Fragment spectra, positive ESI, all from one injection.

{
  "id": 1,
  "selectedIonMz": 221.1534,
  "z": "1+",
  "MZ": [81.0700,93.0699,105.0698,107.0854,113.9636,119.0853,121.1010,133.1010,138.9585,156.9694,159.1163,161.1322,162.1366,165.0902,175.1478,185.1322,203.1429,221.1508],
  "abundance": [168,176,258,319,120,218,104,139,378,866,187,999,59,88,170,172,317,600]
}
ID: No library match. No formula scored well. Precursor loses H2O to 203.1429, 2 H2O to 185.1322, CH2O2 to 175.1478, C2H4O2 to 161.1322. Low-mass fragments fit 161.1322 C12H17+, 159.1163 C12H15+, 133.1010 C10H13+, 121.1010 C9H13+, 119.0853 C9H11+, 107.0854 C8H11+, 105.0698 C8H9+, 93.0699 C7H9+, 81.0700 C6H9+. Retention 344 s.

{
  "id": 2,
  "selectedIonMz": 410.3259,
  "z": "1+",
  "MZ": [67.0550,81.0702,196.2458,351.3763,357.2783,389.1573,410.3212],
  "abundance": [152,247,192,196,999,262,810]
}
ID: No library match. Ranked ion formulas (unconfirmed): C24H44NO4+ 0.42. Low-mass fragments fit 81.0702 C6H9+. Retention 344 s.

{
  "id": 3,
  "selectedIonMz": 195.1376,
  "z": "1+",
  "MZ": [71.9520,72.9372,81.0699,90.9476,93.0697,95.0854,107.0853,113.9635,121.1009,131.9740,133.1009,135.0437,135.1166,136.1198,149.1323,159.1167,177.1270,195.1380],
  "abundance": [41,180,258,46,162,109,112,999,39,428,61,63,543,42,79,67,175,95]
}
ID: Likely formula C12H18O2 ([M+H]+, ion C12H19O2+). Some main peaks are unassigned, so the spectrum may be mixed. Retention 345 s.

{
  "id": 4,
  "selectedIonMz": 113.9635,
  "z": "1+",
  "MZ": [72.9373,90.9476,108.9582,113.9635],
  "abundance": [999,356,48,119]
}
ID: Probably not a sample metabolite as such: iron adduct ion, FeC2H4NO+. (p = 0.97). Retention 345 s.

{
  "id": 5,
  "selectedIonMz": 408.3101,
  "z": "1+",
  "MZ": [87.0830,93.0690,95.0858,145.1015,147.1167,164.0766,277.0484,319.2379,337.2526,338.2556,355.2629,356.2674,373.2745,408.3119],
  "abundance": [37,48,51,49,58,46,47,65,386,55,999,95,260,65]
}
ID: Likely 7alpha-hydroxy-3-oxo-5beta-cholan-24-oate, CC(CCC(=O)O)C1CCC2C3C(O)CC4CC(=O)CCC4(C)C3CCC12C or a close isomer (C24H38O4, [M+NH4]+). Likely class: Steroids and steroid derivatives. (p = 0.83). Retention 348 s.
Assigned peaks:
  93.0690 C7H9+
  95.0858 C7H11+
  145.1015 C11H13+
  147.1167 C11H15+
  337.2526 C24H33O+
  355.2629 C24H35O2+
  373.2745 C24H37O3+
  408.3119 C24H42NO4+ (precursor)
Chance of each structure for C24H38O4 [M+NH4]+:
  12alpha-hydroxy-3-oxo-5beta-cholan-24-oate, CC(CCC(=O)O)C1CCC2C3CCC4CC(=O)CCC4(C)C3CC(O)C12C (0.28)
  7alpha-hydroxy-3-oxo-5beta-cholan-24-oate, CC(CCC(=O)O)C1CCC2C3C(O)CC4CC(=O)CCC4(C)C3CCC12C (0.21)
  CC(CCC(=O)O)C1CCC2C3CC(=O)C4CC(O)CCC4(C)C3CCC12C (0.03)
  something else (0.48)

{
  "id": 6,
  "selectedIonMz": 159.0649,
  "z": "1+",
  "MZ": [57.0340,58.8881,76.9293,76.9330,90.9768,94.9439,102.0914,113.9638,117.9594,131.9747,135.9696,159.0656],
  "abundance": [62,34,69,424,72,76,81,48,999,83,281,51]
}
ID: Likely inorganic or metal-containing ion. (p = 0.80). Retention 349 s.

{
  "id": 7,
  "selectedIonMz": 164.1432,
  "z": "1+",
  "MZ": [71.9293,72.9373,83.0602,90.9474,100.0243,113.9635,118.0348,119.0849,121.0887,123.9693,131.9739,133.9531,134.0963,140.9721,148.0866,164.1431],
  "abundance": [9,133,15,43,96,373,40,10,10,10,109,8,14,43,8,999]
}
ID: Likely inorganic or metal-containing ion. This scan alone may not settle the call. (p = 0.78). Retention 352 s.

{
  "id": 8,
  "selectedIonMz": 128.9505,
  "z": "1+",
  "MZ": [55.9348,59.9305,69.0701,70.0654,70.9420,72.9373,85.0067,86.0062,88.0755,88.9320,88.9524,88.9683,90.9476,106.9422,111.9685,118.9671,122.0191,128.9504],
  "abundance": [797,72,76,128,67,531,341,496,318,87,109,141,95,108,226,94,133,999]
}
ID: Probably not a sample metabolite as such: iron adduct ion, FeC2H3NO2+. (p = 0.97). Retention 352 s.

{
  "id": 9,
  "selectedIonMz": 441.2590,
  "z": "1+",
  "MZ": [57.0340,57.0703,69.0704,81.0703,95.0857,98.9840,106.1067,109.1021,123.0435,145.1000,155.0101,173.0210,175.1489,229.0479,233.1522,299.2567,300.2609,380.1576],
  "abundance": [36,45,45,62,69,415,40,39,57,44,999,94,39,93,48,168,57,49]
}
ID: Tentatively the lipid LPG O-14:1 (C20H41O8P, [M+H]+). (p = 0.62). Retention 354 s.
Assigned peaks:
  57.0703 C4H9+
  69.0704 C5H9+
  81.0703 C6H9+
  95.0857 C7H11+
  98.9840 H4O4P+
  123.0435 C7H7O2+
  155.0101 C3H8O5P+
  173.0210 C3H10O6P+
  229.0479 C6H14O7P+

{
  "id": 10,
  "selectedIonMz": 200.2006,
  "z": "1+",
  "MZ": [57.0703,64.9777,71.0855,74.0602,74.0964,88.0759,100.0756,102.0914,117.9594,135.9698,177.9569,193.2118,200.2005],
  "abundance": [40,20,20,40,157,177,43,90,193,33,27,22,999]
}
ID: Likely formula C12H25NO ([M+H]+, ion C12H26NO+). Likely class: Fatty Acyls. (p = 0.99). Retention 359 s.
Assigned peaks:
  57.0703 C4H9+
  71.0855 C5H11+
  74.0602 C3H8NO+
  74.0964 C4H12N+
  88.0759 C4H10NO+
  100.0756 C5H10NO+
  102.0914 C5H12NO+
  200.2005 C12H26NO+ (precursor)
Chance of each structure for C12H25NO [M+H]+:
  N,N-diethyloctanamide, CCCCCCCC(=O)N(CC)CC (0.09)
  Dodecanamide, CCCCCCCCCCCC(N)=O (0.07)
  something else (0.84)

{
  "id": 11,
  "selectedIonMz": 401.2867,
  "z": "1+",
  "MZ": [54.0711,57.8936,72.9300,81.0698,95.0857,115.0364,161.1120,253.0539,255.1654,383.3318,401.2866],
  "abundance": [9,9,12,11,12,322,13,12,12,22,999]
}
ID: Ion formula probably C20H42NaO6+. This spectrum alone may not be enough to confirm it. (p = 0.63). Retention 363 s.
Assigned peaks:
  115.0364 C3H8NaO3+
  401.2866 C20H42NaO6+ (precursor)

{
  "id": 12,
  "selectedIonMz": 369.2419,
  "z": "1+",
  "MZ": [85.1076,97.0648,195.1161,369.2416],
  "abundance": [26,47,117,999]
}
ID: Ion formula probably C24H33O3+. (p = 0.73). Retention 363 s.
Assigned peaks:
  97.0648 C6H9O+
  195.1161 C15H15+
  369.2416 C24H33O3+ (precursor)
Chance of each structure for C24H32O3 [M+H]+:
  CCC12CCC3C(C4CC4C4=CC(=O)CCC43C)C1CCC21CCC(=O)O1 (0.33)
  CC1CC2C3C4CC4C4=CC(=O)CCC4(C)C3CCC2(C)C12CCC(=O)O2 (0.09)
  CC12CCC(=O)C=C1C1CC1C1C2CCC2(C)C1C1CC1C21CCC(O)O1 (0.07)
  CCC(=O)OC1C2CC2C2C3C4CC4C4=CC(=O)CCC4(C)C3CCC12C (0.05)
  CC1CC2(CCC(=O)O2)C2(C)CCC3C(C4CC4C4=CC(=O)CCC43C)C12 (0.04)
  something else (0.42)

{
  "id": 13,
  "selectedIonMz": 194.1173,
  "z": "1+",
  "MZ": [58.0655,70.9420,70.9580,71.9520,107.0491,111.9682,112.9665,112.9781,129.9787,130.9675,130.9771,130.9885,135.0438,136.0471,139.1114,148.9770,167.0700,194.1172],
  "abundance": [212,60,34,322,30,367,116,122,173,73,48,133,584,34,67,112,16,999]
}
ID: Likely formula C11H16NO2 ([M]+, ion C11H16NO2+). Retention 364 s.

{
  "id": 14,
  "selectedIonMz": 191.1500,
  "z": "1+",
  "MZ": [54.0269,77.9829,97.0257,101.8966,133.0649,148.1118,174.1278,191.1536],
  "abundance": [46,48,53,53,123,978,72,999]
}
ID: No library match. No formula scored well. Retention 366 s.

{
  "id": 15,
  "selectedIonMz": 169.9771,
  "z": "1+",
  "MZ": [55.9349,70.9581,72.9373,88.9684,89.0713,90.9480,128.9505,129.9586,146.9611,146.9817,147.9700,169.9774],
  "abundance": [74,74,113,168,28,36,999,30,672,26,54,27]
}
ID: Likely inorganic or metal-containing ion. (p = 0.80). Retention 366 s.

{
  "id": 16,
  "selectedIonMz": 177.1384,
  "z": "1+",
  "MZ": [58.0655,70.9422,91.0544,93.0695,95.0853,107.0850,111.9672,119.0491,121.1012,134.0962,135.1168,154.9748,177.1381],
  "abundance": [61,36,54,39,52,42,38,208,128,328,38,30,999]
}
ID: Likely formula C11H16N2 ([M+H]+, ion C11H17N2+). (p = 0.88). Retention 368 s.
Assigned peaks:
  58.0655 C3H8N+
  91.0544 C7H7+
  93.0695 C7H9+
  95.0853 C7H11+
  107.0850 C8H11+
  121.1012 C9H13+
  134.0962 C9H12N+
  135.1168 C10H15+
  177.1381 C11H17N2+ (precursor)
Chance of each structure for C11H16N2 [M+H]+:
  1-(3-Methylphenyl)piperazine, Cc1cccc(N2CCNCC2)c1 (0.10)
  1-(4-methylphenyl)piperazine, Cc1ccc(N2CCNCC2)cc1 (0.06)
  Ortho-Methylphenylpiperazine, Cc1ccccc1N1CCNCC1 (0.04)
  something else (0.80)

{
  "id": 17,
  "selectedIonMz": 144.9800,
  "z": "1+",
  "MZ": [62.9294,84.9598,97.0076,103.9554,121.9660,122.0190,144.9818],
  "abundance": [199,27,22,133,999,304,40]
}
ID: Likely inorganic or metal-containing ion. (p = 0.80). Retention 368 s.

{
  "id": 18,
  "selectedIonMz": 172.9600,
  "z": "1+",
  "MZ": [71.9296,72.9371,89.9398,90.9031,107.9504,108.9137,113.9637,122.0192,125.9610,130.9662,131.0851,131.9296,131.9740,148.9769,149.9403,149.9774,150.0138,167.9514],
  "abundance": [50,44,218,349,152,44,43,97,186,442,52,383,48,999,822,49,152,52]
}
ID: Likely inorganic or metal-containing ion. (p = 0.80). Retention 371 s.

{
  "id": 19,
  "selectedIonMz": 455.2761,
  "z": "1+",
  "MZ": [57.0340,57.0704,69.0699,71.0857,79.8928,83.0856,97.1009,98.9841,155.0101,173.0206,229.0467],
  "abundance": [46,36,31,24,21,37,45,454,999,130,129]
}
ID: Tentatively the lipid LPG O-15:1 (C21H43O8P, [M+H]+). (p = 0.51). Retention 372 s.
Assigned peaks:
  57.0340 C3H5O+
  97.1009 C7H13+
  98.9841 H4O4P+
  155.0101 C3H8O5P+
  173.0206 C3H10O6P+
  229.0467 C6H14O7P+

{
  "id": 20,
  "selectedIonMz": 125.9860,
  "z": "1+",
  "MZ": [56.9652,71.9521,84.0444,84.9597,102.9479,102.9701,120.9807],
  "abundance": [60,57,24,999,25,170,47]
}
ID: Probably not a sample metabolite as such: calcium adduct ion, CaC3H4NO2+. (p = 0.65). Retention 372 s.

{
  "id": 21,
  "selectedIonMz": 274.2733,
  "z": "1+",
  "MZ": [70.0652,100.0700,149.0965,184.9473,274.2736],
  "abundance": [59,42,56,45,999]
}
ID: Ion formula probably C16H36NO2+. Retention 373 s.

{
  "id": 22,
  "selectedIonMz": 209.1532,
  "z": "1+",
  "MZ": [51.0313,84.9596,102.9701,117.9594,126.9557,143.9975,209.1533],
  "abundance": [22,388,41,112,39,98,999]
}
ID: Ion formula probably C13H21O2+. This scan alone may not settle the call. Retention 374 s.

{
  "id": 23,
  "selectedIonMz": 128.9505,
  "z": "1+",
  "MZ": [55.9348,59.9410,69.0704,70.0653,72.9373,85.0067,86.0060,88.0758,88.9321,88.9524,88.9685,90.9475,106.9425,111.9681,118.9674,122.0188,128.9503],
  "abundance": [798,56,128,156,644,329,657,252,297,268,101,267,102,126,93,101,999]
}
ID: Probably not a sample metabolite as such: iron adduct ion, FeC2H3NO2+. (p = 0.97). Retention 374 s.

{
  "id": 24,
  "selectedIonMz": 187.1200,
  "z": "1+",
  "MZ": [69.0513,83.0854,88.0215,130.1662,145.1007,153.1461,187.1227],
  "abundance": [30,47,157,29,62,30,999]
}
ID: Ion formula probably C12H15N2+. Retention 375 s.

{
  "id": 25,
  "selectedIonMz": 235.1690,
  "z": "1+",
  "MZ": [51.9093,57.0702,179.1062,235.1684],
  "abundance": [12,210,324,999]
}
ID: Likely 3,5-Ditert-butyl-4-hydroxybenzaldehyde, CC(C)(C)c1cc(C=O)cc(C(C)(C)C)c1O or a close isomer (C15H22O2, [M+H]+). (p = 0.81). Retention 377 s.
Assigned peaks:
  57.0702 C4H9+
  179.1062 C11H15O2+
  235.1684 C15H23O2+ (precursor)
Chance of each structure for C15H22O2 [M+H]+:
  3,5-Ditert-butyl-4-hydroxybenzaldehyde, CC(C)(C)c1cc(C=O)cc(C(C)(C)C)c1O (0.44)
  3,5-Di-tert-butylsalicylaldehyde, CC(C)(C)c1cc(C=O)c(O)c(C(C)(C)C)c1 (0.11)
  5-tert-butyl-2,2,7-trimethyl-3H-1-benzofuran-6-ol, Cc1c(O)c(C(C)(C)C)cc2c1OC(C)(C)C2 (0.04)
  something else (0.41)

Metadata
Source: Rattus
Instrument: Q Exactive
Preparation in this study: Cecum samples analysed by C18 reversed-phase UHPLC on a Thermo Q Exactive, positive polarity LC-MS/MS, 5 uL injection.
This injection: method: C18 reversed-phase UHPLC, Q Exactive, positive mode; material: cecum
Title: SEED - Rat Cecum
Accession: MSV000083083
